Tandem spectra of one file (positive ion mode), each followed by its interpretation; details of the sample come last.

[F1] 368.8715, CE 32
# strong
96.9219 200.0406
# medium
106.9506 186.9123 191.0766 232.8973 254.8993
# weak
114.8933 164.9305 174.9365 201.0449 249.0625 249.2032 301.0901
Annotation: Reads as salt cluster ion (C4O4ClF6Na3K+). The spectrum may be mixed. Retention 0.6 min.

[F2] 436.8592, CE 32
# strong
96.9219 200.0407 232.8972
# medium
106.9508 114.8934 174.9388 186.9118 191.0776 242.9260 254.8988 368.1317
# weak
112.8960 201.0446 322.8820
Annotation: Likely inorganic or metal-containing ion. The spectrum may be mixed. Retention 0.6 min.

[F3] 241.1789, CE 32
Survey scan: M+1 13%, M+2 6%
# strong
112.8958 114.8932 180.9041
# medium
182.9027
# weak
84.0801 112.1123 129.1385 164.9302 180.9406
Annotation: The ion is C10H26KN4+. This ion alone may not settle the call. Much of the strong signal is not assigned to this ion. Retention 0.6 min.

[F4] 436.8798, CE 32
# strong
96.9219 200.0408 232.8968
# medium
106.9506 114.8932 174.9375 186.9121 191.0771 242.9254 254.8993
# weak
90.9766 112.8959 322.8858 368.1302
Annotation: Likely inorganic or metal-containing ion. The spectrum may be mixed. Retention 0.6 min.

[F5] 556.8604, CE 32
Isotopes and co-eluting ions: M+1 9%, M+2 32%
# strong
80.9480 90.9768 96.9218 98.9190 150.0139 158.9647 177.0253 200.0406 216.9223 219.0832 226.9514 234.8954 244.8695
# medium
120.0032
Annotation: Likely inorganic or metal-containing ion. Retention 0.6 min.

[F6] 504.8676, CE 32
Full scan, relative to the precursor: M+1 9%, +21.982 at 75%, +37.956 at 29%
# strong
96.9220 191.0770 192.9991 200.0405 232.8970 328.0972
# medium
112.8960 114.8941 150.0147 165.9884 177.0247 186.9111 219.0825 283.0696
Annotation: Likely inorganic or metal-containing ion. A better scan would help confirm this. Retention 0.6 min.

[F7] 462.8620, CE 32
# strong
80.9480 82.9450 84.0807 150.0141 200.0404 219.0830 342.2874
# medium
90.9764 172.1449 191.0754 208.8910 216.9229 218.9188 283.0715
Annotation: Fragments with one fitting formula: 172.1449 C8H18N3O+, 84.0807 C5H10N+. The spectrum may be mixed. Retention 0.6 min.

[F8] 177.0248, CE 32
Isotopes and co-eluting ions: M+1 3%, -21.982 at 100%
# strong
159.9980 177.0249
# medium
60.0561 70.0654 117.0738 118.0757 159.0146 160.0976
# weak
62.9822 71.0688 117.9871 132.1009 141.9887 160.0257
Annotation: Neutral losses: NH3 to 159.9980, H2O to 159.0146. Retention 0.6 min.

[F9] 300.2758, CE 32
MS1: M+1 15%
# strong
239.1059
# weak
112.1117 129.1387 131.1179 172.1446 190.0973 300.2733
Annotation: Ion formula probably C15H34N5O+. This ion alone may not settle the call. Much of the strong signal is not assigned to this ion. Retention 0.6 min.

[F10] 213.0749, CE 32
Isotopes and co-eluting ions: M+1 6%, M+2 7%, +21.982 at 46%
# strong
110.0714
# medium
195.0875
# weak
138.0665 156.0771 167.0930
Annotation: [M+K]+ of C6H14N4O2; best candidate, uncertain: Arginine, NC(N)=NCCCC(N)C(=O)O. Likely class: Carboxylic acids and derivatives. This ion alone may not settle the call. Retention 0.6 min.

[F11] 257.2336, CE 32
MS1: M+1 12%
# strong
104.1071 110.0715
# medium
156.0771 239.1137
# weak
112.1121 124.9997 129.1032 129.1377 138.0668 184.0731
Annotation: Candidate ion formulas, none certain: C13H29N4O+ (57% of fragment height). Fragments with one fitting formula: 104.1071 C5H14NO+. Retention 0.6 min.

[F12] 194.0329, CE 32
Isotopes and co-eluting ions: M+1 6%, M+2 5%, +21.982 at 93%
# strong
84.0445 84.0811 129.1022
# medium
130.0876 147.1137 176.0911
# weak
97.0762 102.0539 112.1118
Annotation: The ion is C6H9KN3O2+. This ion alone may not settle the call. Much of the strong signal is not assigned to this ion. Retention 0.6 min.

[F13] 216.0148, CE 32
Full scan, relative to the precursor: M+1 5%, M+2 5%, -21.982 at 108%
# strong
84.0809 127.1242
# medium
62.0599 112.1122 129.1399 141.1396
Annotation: Likely inorganic or metal-containing ion. A better scan would help confirm this. Retention 0.6 min.

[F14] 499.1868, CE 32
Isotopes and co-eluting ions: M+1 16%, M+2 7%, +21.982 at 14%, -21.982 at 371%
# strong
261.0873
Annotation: Ion formula probably C16H36N4NaO8S2+. Retention 0.6 min.

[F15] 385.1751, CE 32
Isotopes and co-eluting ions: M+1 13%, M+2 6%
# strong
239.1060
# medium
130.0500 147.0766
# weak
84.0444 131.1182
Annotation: Candidate ion formulas, none certain: C15H26N6O4P+ (100% of fragment height). Fragments with one fitting formula: 147.0766 C5H11N2O3+, 130.0500 C5H8NO3+. Retention 0.6 min.

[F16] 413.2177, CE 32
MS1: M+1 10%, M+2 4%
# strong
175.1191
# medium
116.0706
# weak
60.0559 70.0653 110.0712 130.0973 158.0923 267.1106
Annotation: Fragments with one fitting formula: 116.0706 C5H10NO2+, 110.0712 C5H8N3+. Retention 0.6 min.

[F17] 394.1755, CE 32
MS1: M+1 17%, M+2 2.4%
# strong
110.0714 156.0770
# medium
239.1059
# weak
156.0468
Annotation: Candidate ion formulas, none certain: C14H28N5O6S+ (91% of fragment height). Fragments with one fitting formula: 156.0770 C6H10N3O2+, 110.0714 C5H8N3+. Retention 0.6 min.

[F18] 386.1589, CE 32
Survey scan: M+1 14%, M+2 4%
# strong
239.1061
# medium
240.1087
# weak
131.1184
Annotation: Candidate ion formulas, none certain: C15H25N5O5P+ (92% of fragment height); C13H28N3O8S+ (92% of fragment height). Fragments with one fitting formula: 131.1184 C6H15N2O+. Retention 0.6 min.

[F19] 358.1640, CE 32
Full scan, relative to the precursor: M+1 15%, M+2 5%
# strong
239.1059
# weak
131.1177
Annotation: Unassigned. Retention 0.6 min.

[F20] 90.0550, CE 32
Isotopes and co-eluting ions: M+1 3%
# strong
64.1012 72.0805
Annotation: The ion is C3H8NO2+. A better scan would help confirm this. Much of the strong signal is not assigned to this ion. Retention 0.7 min.

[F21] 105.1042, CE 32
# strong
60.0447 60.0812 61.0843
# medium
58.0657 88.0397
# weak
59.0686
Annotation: Fragments with one fitting formula: 60.0812 C3H10N+, 60.0447 C2H6NO+, 58.0657 C3H8N+. The spectrum may be mixed. Retention 0.7 min.

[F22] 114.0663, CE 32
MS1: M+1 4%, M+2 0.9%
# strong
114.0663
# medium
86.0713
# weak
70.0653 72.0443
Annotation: Main product ions: 86.0713 C3H8N3+, 72.0443 C3H6NO+. [M+H]+ of C4H7N3O; best candidate, uncertain: Creatinine, CN1CC(=O)NC1=N. Retention 0.7 min.
Structure candidates for C4H7N3O [M+H]+, most likely first: 0.59 Creatinine, CN1CC(=O)NC1=N; 0.41 other

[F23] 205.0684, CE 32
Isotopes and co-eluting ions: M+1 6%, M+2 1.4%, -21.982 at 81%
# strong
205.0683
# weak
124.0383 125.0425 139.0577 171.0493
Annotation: The ion is C6H14NaO6+. This ion alone may not settle the call. Retention 0.7 min.

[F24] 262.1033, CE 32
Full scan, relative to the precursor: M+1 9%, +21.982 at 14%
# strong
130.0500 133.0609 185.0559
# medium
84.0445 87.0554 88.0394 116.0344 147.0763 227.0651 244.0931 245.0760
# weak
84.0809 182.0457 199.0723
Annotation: Tentatively NC(=O)CCC(NC(=O)CC(N)C(=O)O)C(=O)O or a related isomer (C9H15N3O6, [M+H]+). Retention 0.7 min.
Structure candidates for C9H15N3O6 [M+H]+, most likely first: 0.27 NC(=O)CCC(NC(=O)CC(N)C(=O)O)C(=O)O; 0.12 aspartylglutamine, NC(=O)CCC(NC(=O)C(N)CC(=O)O)C(=O)O; 0.06 gamma-Glutamylasparagine, NC(=O)CC(NC(=O)CCC(N)C(=O)O)C(=O)O; 0.55 other

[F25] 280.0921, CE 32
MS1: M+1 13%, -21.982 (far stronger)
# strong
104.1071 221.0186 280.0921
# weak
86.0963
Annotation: Peaks explained: 221.0186 C5H11NaO6P+, 104.1071 C5H14NO+, 86.0963 C5H12N+. Likely Glycero-3-phosphocholine, C[N+](C)(C)CCOP(=O)([O-])OCC(O)CO (C8H20NO6P, [M+Na]+). Likely class: Glycerophospholipids. Retention 0.7 min.
Structure candidates for C8H20NO6P [M+Na]+, most likely first: 0.80 Glycero-3-phosphocholine, C[N+](C)(C)CCOP(=O)([O-])OCC(O)CO; 0.20 other

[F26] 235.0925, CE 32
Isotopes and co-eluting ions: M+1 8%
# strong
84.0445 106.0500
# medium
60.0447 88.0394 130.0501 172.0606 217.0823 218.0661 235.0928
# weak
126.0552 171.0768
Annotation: Main product ions: 130.0501 C5H8NO3+, 106.0500 C3H8NO3+, 84.0445 C4H6NO+, 60.0447 C2H6NO+. Likely NC(CCC(=O)NC(CO)C(=O)O)C(=O)O (C8H14N2O6, [M+H]+). Likely class: Carboxylic acids and derivatives. Retention 0.7 min.
Structure candidates for C8H14N2O6 [M+H]+, most likely first: 0.77 NC(CCC(=O)NC(CO)C(=O)O)C(=O)O; 0.23 other

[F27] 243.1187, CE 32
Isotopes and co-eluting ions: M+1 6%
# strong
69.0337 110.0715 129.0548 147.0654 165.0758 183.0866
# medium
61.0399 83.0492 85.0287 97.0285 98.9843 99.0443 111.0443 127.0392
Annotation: Ion formula probably C7H19N2O7+. Retention 0.7 min.

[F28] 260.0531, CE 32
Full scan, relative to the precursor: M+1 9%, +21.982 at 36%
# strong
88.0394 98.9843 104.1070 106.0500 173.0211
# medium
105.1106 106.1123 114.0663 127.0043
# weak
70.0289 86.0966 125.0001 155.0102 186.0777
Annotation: Likely glycero-3-phosphoserine, NC(COP(=O)(O)OCC(O)CO)C(=O)O (C6H14NO8P, [M+H]+). Retention 0.7 min.
Structure candidates for C6H14NO8P [M+H]+, most likely first: 0.74 glycero-3-phosphoserine, NC(COP(=O)(O)OCC(O)CO)C(=O)O; 0.05 NC(COP(=O)(O)OC(CO)CO)C(=O)O; 0.21 other

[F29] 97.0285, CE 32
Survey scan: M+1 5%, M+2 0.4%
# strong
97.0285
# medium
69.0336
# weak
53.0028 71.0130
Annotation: Ion C5H5O2+, likely [M+H]+ of C5H4O2; structure open. Retention 0.7 min.
Structure candidates for C5H4O2 [M+H]+, most likely first: 0.27 4-Pyrone, O=c1ccocc1; 0.05 2,5-dioxabicyclo[4.1.0]hepta-1(6),3-diene, C1=COC2=C(C2)O1; 0.68 other

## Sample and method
Species: Homo sapiens
Instrument: Thermo Q Exactive HF-X Orbitrap
This injection: birth outcome: Not-live birth; material: seminal plasma; clinical group: low semen quality; chromatography: Reversed phase; Acquity UPLC HSS T3 C18 (100 x 2.1mm, 1.8um); seminal quality: LSQ
Project: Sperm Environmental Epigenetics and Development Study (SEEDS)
